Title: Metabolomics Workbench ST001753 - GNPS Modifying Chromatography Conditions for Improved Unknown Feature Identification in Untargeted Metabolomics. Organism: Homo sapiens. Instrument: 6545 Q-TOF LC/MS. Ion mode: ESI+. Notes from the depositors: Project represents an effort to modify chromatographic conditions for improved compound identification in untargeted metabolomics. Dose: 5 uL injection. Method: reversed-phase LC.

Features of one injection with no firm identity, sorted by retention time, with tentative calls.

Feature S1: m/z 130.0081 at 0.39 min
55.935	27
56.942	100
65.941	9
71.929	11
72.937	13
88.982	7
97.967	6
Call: Likely inorganic or metal-containing ion. (p = 0.80)

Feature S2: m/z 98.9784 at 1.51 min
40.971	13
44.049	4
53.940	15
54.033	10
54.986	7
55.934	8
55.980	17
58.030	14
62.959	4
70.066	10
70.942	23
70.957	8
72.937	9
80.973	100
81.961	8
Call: Likely inorganic or metal-containing ion. (p = 0.80)

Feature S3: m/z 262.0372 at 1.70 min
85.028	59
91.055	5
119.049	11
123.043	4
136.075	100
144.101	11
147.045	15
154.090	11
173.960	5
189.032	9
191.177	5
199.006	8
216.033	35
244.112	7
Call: Likely tyrosine O-sulfate, NC(Cc1ccc(OS(=O)(=O)O)cc1)C(=O)O (C9H11NO6S, [M+H]+). Class: Carboxylic acids and derivatives. (p = 0.71).
Assigned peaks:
- 85.028 = C4H5O2+
- 119.049 = C8H7O+
- 123.043 = C7H7O2+
- 136.075 = C8H10NO+ tyrosine immonium
- 199.006 = C8H7O4S+ (CH5NO2 lost)
- 216.033 = C8H10NO4S+ (CH2O2 lost)
Structure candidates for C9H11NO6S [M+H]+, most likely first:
- 0.71 tyrosine O-sulfate, NC(Cc1ccc(OS(=O)(=O)O)cc1)C(=O)O
- 0.04 N-sulfotyrosine, O=C(O)C(Cc1ccc(O)cc1)NS(=O)(=O)O
- 0.25 not listed

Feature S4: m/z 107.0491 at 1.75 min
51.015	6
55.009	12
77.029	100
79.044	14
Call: Composition C7H7O+; not identified further. A better scan would help confirm this. Some main peaks are unassigned, so the spectrum may be mixed.

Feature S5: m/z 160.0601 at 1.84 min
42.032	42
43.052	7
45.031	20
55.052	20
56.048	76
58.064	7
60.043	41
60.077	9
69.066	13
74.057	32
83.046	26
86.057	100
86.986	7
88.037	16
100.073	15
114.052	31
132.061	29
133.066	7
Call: Best ion formula, uncertain: C6H10NO4+. This spectrum alone may not be enough to confirm it.

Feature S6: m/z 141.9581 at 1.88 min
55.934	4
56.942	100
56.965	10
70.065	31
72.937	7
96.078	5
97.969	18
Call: Likely inorganic or metal-containing ion. (p = 0.80)

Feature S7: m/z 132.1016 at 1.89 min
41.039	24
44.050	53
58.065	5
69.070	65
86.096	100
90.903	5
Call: [M+H]+ of C6H13NO2; a weak lead is Leucine, CC(C)CC(N)C(=O)O or something close to it. Class: Carboxylic acids and derivatives. (p = 0.62).
Assigned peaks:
- 41.039 = C3H5+ (C3H9NO2 lost)
- 44.050 = C2H6N+ (C4H8O2 lost)
- 58.065 = C3H8N+ (C3H6O2 lost)
- 69.070 = C5H9+ (CH5NO2 lost)
- 86.096 = C5H12N+ (CH2O2 lost)
Structure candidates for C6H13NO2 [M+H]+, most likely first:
- 0.62 Leucine, CC(C)CC(N)C(=O)O
- 0.13 Isoleucine, CCC(C)C(N)C(=O)O
- 0.25 not listed

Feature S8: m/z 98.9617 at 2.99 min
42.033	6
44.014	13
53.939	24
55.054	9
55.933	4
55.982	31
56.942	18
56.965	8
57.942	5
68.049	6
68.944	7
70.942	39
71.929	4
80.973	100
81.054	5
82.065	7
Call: Likely inorganic or metal-containing ion. (p = 0.80)

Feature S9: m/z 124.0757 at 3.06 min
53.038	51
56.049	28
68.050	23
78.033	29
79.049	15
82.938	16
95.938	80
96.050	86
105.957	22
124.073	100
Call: Neutral losses: C2H6O to 78.033. By mass alone: 68.050 C4H6N+, 56.049 C3H6N+.

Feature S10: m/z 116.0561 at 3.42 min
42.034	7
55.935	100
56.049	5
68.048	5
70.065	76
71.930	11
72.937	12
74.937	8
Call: By mass alone: 70.065 C4H8N+.

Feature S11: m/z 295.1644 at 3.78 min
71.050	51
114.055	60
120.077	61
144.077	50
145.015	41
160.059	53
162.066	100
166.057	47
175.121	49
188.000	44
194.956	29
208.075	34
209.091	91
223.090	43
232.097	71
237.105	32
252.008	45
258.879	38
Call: Best ion formula, uncertain: C15H23N2O4+. This spectrum alone may not be enough to confirm it.

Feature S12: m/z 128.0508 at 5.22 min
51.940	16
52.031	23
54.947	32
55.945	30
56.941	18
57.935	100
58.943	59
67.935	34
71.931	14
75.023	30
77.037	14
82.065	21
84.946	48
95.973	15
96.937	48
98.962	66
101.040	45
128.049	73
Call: Neutral losses: HCN to 101.040. By mass alone: 101.040 C8H5+, 82.065 C5H8N+.

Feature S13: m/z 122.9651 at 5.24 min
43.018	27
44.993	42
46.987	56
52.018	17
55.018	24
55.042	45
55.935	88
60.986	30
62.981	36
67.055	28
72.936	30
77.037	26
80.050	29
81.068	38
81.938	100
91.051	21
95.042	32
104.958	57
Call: Unassigned.

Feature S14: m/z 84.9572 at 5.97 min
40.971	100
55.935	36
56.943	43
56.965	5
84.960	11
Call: Likely inorganic or metal-containing ion. (p = 0.80)

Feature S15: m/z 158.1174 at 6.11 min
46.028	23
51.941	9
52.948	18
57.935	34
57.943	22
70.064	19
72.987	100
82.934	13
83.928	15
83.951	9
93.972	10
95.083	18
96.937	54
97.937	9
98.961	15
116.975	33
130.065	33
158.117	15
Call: Best ion formula, uncertain: C8H16NO2+. Some main peaks are unassigned, so the spectrum may be mixed.

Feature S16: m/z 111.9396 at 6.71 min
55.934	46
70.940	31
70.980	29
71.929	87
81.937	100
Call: Likely inorganic or metal-containing ion. (p = 0.80)

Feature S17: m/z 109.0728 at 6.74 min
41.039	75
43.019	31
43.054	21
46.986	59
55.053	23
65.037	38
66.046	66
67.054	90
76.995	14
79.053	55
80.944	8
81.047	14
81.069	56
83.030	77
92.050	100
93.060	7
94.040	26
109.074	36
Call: By mass alone: 43.054 C3H7+, 41.039 C3H5+.

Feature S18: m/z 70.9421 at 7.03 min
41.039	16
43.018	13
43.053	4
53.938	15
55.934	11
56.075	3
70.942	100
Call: Likely inorganic or metal-containing ion. (p = 0.80)

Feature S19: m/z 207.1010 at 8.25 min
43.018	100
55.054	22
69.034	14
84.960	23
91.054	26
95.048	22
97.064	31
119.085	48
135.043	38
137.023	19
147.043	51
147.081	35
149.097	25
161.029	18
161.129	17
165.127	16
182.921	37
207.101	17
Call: C12H15O3+; most likely C12H14O3 as [M+H]+. No structure assigned. (p = 0.71).
Assigned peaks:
- 43.018 = C2H3O+
- 55.054 = C4H7+
- 69.034 = C4H5O+
- 91.054 = C7H7+
- 95.048 = C6H7O+
- 97.064 = C6H9O+
- 119.085 = C9H11+ (C3H4O3 lost)
- 135.043 = C8H7O2+ (C4H8O lost)
- 137.023 = C7H5O3+ (C5H10 lost)
- 147.043 = C9H7O2+ (C3H8O lost)
- 147.081 = C10H11O+ (C2H4O2 lost)
- 149.097 = C10H13O+ (C2H2O2 lost)
- 207.101 = C12H15O3+ (precursor)

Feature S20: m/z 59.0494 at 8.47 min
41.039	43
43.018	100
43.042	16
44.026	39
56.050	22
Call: Best ion formula, uncertain: C3H7O+. (p = 0.50).
Assigned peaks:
- 41.039 = C3H5+ (H2O lost)
- 43.018 = C2H3O+ (CH4 lost)
Structure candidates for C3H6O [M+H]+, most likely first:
- 0.17 Propanal, CCC=O
- 0.83 not listed

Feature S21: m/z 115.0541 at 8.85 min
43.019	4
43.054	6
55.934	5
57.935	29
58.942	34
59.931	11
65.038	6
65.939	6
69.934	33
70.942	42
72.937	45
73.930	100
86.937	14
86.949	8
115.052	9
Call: Best ion formula, uncertain: C9H7+. This spectrum alone may not be enough to confirm it. Some main peaks are unassigned, so the spectrum may be mixed.

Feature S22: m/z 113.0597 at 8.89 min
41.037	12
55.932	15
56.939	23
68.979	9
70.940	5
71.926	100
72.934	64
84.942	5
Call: Best ion formula, uncertain: C6H9O2+. Possibly formed in the source. Some main peaks are unassigned, so the spectrum may be mixed.

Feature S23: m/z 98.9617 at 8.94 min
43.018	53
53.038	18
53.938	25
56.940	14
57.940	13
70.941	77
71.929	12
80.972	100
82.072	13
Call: Likely inorganic or metal-containing ion. (p = 0.80)

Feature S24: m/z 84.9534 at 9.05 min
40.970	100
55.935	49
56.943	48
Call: Likely inorganic or metal-containing ion. (p = 0.80)

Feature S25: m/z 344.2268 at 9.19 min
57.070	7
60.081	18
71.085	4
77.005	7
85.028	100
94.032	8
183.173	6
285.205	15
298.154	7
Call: Ranked ion formulas (unconfirmed): C18H34NO3S+ (score 0.41, explains 65%). By mass alone: 85.028 C4H5O2+, 60.081 C3H10N+, 57.070 C4H9+.
